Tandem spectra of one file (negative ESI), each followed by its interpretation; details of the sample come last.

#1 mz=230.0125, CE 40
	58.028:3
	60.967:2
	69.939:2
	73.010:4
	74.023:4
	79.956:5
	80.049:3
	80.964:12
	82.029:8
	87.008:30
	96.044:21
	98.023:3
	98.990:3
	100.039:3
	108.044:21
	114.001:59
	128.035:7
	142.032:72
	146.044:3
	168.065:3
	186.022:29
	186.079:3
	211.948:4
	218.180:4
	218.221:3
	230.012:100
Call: [M-H]- of C8H9NO5S; best candidate, uncertain: O=C(O)C1CSC2(C(=O)O)CCC(=O)N12. Class: Carboxylic acids and derivatives. RT 2.1 min.
Candidates for C8H9NO5S [M-H]-, with the chance of each: O=C(O)C1CSC2(C(=O)O)CCC(=O)N12, p=51%; not listed, p=49%
Assigned peaks: 230.012 = C8H8NO5S- precursor; 186.022 = C7H8NO3S- (CO2 lost); 142.032 = C6H8NOS- (C2O4 lost); 128.035 = C5H6NO3- (C3H2O2S lost); 114.001 = C4H4NOS- (C4H4O4 lost); 108.044 = C6H6NO- (C2H2O4S lost); 100.039 = C4H6NO2- (C4H2O3S lost); 98.990 = C4H3OS- (C4H5NO4 lost); 96.044 = C5H6NO- (C3H2O4S lost); 87.008 = C3H3O3- (C5H5NO2S lost); 82.029 = C4H4NO- (C4H4O4S lost); 80.964 = HO3S- (C8H7NO2 lost); 80.049 = C5H6N- (C3H2O5S lost); 74.023 = C2H4NO2- (C6H4O3S lost); 73.010 = C3H5S- (C5H3NO5 lost)

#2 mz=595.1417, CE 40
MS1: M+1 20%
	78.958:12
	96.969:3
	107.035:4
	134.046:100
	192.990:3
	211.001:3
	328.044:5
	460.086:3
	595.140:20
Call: [M-H]- of C20H25N10O10P; a weak lead is Nc1ncnc2c1ncn2C1OC(COP(=O)(O)OC2C(CO)OC(n3cnc4c(N)ncnc43)C2O)C(O)C1O or something close to it. RT 2.1 min.
Candidates for C20H25N10O10P [M-H]-, with the chance of each: Nc1ncnc2c1ncn2C1OC(COP(=O)(O)OC2C(CO)OC(n3cnc4c(N)ncnc43)C2O)C(O)C1O, p=41%; Nc1ncnc2c1ncn2C1OC(COP(=O)(O)OCC2OC(n3cnc4c(N)ncnc43)C(O)C2O)C(O)C1O, p=9%; Nc1ncnc2c1ncn2C1OC(COP(=O)(O)OC2C(O)C(CO)OC2n2cnc3c(N)ncnc32)C(O)C1O, p=8%; COC1OC(n2cnc3c(N)ncnc32)C(O)C1OP(=O)(O)OCC1OC(n2cnc3c(N)ncnc32)C(O)C1O, p=6%; not listed, p=36%
Assigned peaks: 595.140 = C20H24N10O10P- precursor; 134.046 = C5H4N5-; 78.958 = O3P-

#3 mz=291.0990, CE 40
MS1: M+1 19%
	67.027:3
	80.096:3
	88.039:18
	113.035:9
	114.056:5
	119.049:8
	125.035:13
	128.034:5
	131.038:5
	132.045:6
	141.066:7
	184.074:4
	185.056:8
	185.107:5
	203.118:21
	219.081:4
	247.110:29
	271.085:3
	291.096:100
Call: Fragments with one fitting formula: 128.034 C5H6NO3-, 114.056 C5H8NO2-, 88.039 C3H6NO2-. No formula scored well. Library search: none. RT 2.1 min.

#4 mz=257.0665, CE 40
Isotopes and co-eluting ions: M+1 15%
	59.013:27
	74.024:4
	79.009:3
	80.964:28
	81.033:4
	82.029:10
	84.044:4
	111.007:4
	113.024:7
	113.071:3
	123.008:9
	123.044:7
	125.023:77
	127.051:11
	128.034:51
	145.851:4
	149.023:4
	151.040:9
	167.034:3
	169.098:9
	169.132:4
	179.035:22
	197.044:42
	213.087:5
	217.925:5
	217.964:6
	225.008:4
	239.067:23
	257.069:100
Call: Precursor loses C2H4O2 to 197.044, C5H8O4 to 125.023. Fragments with one fitting formula: 128.034 C5H6NO3-, 113.024 C5H5O3-, 59.013 C2H3O2-. Ranked ion formulas (unconfirmed): C12H9N4O3- (score 0.14, explains 71%). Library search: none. RT 2.1 min.

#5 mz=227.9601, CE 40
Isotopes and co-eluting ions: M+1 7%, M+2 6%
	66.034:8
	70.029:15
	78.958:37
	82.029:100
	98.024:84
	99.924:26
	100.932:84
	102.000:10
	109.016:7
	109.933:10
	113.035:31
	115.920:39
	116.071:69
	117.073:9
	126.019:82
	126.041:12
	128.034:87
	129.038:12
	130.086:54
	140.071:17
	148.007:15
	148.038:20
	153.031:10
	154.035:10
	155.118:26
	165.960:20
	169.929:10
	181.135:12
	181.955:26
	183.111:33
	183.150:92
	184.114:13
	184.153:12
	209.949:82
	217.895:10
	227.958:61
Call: Precursor loses H2O to 209.949, CH2O2 to 181.955. No formula scored well. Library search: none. RT 2.1 min.

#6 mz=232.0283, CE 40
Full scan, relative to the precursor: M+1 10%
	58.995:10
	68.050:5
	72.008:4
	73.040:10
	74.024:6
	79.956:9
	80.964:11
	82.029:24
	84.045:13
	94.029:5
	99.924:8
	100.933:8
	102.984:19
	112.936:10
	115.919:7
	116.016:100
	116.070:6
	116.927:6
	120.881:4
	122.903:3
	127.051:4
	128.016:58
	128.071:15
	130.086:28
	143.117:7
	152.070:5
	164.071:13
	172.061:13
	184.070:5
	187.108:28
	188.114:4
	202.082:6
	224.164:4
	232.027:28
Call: Precursor loses C5H7NO3 to 102.984. Ranked ion formulas (unconfirmed): C8H10NO5S- (score 0.91, explains 58%). Top candidate: [M-H]- of C8H11NO5S. Assuming C8H10NO5S-: main product ions: 172.061 C7H10NO4-, 152.070 C8H10NO2-, 128.071 C6H10NO2-, 128.016 C5H6NOS-, 116.070 C5H10NO2-, 116.016 C4H6NOS-, 102.984 C3H3O2S-, 94.029 C5H4NO-, 84.045 C4H6NO-, 82.029 C4H4NO-, 80.964 HO3S-, 74.024 C2H4NO2-, 68.050 C4H6N-, 58.995 C2H3S-. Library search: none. RT 2.1 min.

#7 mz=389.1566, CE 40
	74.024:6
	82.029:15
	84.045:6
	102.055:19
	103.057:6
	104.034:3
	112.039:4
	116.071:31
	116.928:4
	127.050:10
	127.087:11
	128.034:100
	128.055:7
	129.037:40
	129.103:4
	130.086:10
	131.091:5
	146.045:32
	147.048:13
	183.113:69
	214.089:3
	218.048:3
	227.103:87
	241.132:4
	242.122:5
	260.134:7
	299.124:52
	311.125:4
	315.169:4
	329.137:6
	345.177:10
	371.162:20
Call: Precursor loses C6H10O5 to 227.103. Fragments with one fitting formula: 128.034 C5H6NO3-, 116.071 C5H10NO2-, 102.055 C4H8NO2-, 84.045 C4H6NO-, 82.029 C4H4NO-, 74.024 C2H4NO2-. No formula scored well. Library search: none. The spectrum may be mixed. RT 2.1 min.

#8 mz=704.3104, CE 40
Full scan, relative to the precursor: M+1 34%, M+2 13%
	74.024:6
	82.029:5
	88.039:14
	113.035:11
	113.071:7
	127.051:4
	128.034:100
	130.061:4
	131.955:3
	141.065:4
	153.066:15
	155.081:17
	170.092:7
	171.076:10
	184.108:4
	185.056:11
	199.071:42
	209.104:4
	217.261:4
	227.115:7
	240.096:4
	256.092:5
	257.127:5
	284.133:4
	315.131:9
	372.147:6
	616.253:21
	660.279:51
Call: Fragments with one fitting formula: 128.034 C5H6NO3-, 113.071 C5H9N2O-, 88.039 C3H6NO2-, 82.029 C4H4NO-, 74.024 C2H4NO2-. No formula scored well. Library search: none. RT 2.2 min.

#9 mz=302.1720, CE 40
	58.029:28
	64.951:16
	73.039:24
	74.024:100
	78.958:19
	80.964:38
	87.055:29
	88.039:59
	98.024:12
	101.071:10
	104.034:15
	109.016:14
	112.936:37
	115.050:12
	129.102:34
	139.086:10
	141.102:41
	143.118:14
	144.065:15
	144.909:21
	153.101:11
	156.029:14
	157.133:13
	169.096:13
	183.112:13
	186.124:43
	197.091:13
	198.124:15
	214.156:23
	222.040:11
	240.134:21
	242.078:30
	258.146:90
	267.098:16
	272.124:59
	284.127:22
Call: Tentative composition C13H24N3O5-. The spectrum may be mixed. RT 2.1 min.
Candidates for C13H25N3O5 [M-H]-, with the chance of each: Leu-Thr-Ala, CC(C)CC(N)C(=O)NC(C(=O)NC(C)C(=O)O)C(C)O, p=7%; Ile-Thr-Ala, CCC(C)C(N)C(=O)NC(C(=O)NC(C)C(=O)O)C(C)O, p=6%; Ala-Leu-Thr, CC(C)CC(NC(=O)C(C)N)C(=O)NC(C(=O)O)C(C)O, p=5%; not listed, p=82%
Assigned peaks: 272.124 = C11H18N3O5- (C2H6 lost); 240.134 = C11H18N3O3- (C2H6O2 lost); 198.124 = C9H16N3O2- (C4H8O3 lost); 197.091 = C9H13N2O3- (C4H11NO2 lost); 186.124 = C8H16N3O2- (C5H8O3 lost); 183.112 = C9H15N2O2- (C4H9NO3 lost); 169.096 = C8H13N2O2- (C5H11NO3 lost); 157.133 = C8H17N2O- (C5H7NO4 lost); 156.029 = C6H6NO4- (C7H18N2O lost); 153.101 = C8H13N2O- (C5H11NO4 lost); 144.065 = C6H10NO3- (C7H14N2O2 lost); 143.118 = C7H15N2O- (C6H9NO4 lost); 141.102 = C7H13N2O- (C6H11NO4 lost); 139.086 = C7H11N2O- (C6H13NO4 lost); 129.102 = C6H13N2O- (C7H11NO4 lost); 115.050 = C4H7N2O2- (C9H17NO3 lost); 104.034 = C3H6NO3- (C10H18N2O2 lost); 101.071 = C4H9N2O-; 98.024 = C4H4NO2-; 88.039 = C3H6NO2-; 87.055 = C3H7N2O-; 74.024 = C2H4NO2-; 73.039 = C2H5N2O-; 58.029 = C2H4NO-

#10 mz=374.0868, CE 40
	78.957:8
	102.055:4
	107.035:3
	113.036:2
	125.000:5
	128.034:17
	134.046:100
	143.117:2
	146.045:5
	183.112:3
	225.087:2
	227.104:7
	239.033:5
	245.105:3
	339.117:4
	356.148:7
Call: [M-H]- of C12H18N5O7P; a weak lead is CCOP(=O)(O)OCC1OC(n2cnc3c(N)ncnc32)C(O)C1O or something close to it. Class: Purine nucleotides. The spectrum may be mixed. RT 2.1 min.
Candidates for C12H18N5O7P [M-H]-, with the chance of each: CCOP(=O)(O)OCC1OC(n2cnc3c(N)ncnc32)C(O)C1O, p=15%; CCOP(=O)(O)OC1C(CO)OC(n2cnc3c(N)ncnc32)C1O (in silico), p=11%; CCOP(=O)(O)OC1C(O)C(CO)OC1n1cnc2c(N)ncnc21 (in silico), p=4%; not listed, p=70%
Assigned peaks: 128.034 = C5H6NO3-; 78.957 = O3P-

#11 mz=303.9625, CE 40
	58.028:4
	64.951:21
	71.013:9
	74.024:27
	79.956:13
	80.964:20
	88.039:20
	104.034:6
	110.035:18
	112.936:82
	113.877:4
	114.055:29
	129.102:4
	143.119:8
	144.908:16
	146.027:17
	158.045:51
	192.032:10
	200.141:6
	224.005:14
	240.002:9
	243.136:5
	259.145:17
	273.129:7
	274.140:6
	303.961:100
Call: Precursor loses SO3 to 224.005. Fragments with one fitting formula: 88.039 C3H6NO2-, 74.024 C2H4NO2-, 71.013 C3H3O2-. Often a marker: 74.024 (glycinate); isomers are possible. No formula scored well. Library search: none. RT 2.1 min.

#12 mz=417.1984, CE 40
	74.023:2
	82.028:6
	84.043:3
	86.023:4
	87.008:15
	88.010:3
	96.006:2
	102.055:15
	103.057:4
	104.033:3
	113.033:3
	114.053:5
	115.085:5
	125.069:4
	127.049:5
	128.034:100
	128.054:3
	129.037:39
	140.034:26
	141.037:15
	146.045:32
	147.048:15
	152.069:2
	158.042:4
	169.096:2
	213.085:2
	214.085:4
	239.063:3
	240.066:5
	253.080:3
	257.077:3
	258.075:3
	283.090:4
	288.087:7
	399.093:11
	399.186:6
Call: Fragments with one fitting formula: 140.034 C6H6NO3-, 128.034 C5H6NO3-, 102.055 C4H8NO2-, 87.008 C3H3O3-. No formula scored well. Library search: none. The spectrum may be mixed. RT 2.2 min.

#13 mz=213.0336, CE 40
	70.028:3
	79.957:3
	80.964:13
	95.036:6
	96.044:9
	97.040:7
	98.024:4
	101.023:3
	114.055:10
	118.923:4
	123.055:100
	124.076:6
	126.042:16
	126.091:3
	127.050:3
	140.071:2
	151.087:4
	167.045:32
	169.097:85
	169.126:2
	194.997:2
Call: Tentative composition C8H9N2O3S-. The spectrum may be mixed. RT 2.1 min.
Assigned peaks: 167.045 = C7H7N2O3- (CH2S lost); 123.055 = C6H7N2O- (C2H2O2S lost); 114.055 = C5H8NO2- (C3HNOS lost); 98.024 = C4H4NO2- (C4H5NOS lost); 97.040 = C4H5N2O- (C4H4O2S lost); 96.044 = C5H6NO- (C3H3NO2S lost); 80.964 = HO3S- (C8H8N2 lost)

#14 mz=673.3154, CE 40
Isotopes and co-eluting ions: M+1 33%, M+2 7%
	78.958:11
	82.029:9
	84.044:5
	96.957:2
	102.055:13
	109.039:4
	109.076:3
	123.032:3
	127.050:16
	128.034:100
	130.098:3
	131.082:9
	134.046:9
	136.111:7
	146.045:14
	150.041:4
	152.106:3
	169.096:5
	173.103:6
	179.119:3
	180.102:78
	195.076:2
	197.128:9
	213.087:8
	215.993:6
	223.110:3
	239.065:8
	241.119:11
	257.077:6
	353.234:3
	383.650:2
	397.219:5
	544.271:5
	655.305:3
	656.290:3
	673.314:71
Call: Fragments with one fitting formula: 128.034 C5H6NO3-, 102.055 C4H8NO2-, 82.029 C4H4NO-. Ranked ion formulas (unconfirmed): C38H45N2O9- (score 0.17, explains 95%). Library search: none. RT 2.1 min.

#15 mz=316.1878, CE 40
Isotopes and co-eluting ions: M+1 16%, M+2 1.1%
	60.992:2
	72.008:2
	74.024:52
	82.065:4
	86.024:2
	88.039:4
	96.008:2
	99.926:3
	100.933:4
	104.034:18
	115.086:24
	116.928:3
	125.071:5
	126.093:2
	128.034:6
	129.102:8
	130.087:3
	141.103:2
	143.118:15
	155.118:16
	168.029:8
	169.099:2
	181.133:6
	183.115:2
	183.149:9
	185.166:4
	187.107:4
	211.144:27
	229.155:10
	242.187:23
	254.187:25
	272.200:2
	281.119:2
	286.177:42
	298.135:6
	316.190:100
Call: Precursor loses C2H2O3 to 242.187. Fragments with one fitting formula: 130.087 C6H12NO2-, 128.034 C5H6NO3-, 115.086 C5H11N2O-, 104.034 C3H6NO3-, 88.039 C3H6NO2-, 74.024 C2H4NO2-. Often a marker: 74.024 (glycinate); isomers are possible. No formula scored well. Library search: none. RT 2.1 min.

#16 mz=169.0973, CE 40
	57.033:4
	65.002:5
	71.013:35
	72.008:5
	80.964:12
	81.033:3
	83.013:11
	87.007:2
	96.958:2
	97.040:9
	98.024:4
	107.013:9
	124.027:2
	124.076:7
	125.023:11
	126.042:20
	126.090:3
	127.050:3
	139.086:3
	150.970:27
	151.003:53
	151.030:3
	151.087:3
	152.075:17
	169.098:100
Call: The ion is C8H13N2O2-. May be an in-source fragment. The spectrum may be mixed. RT 2.1 min.
